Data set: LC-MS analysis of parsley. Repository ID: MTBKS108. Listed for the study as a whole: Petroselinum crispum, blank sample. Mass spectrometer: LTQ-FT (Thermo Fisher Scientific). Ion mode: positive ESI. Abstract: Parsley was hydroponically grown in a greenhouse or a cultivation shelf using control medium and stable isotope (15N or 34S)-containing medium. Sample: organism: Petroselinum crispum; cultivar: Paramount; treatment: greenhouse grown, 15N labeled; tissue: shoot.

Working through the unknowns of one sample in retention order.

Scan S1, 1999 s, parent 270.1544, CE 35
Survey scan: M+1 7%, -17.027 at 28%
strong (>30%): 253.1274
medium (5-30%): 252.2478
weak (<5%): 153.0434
Losses from the precursor: NH3 to 253.1274. Tentative formulas, best first: C10H24NO7+ (score 0.87, explains 41%). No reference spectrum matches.

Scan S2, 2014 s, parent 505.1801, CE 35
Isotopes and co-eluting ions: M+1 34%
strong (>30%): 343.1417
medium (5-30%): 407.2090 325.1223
Tentative formulas, best first: C28H29N2O5S+ (score 0.11, explains 90%). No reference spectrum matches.

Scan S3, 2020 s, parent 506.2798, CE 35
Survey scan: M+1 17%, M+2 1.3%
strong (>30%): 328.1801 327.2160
Tentative formulas, best first: C24H46NO6P2+ (score 0.39, explains 88%). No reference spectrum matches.

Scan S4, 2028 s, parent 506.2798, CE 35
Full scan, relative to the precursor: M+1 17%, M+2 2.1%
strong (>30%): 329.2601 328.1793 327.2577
Tentative formulas, best first: C24H46NO6P2+ (score 0.34, explains 86%). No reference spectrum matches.

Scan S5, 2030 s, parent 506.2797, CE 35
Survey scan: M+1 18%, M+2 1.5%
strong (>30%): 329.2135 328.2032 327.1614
Tentative formulas, best first: C33H36N3O2+ (score 0.22, explains 83%). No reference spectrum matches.

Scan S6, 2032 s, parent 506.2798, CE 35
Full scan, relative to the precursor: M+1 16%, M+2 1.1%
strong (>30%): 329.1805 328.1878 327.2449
Tentative formulas, best first: C24H46NO6P2+ (score 0.32, explains 89%). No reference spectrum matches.

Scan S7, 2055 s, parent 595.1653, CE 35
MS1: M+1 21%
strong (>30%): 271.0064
Ion formula probably C27H31O15+. This scan alone may not settle the call.

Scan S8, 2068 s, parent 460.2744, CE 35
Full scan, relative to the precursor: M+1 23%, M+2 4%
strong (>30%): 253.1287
Tentative formulas, best first: C19H42NO11+ (score 0.61, explains 81%). If right, neutral C19H38O11, [M+NH4]+. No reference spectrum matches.
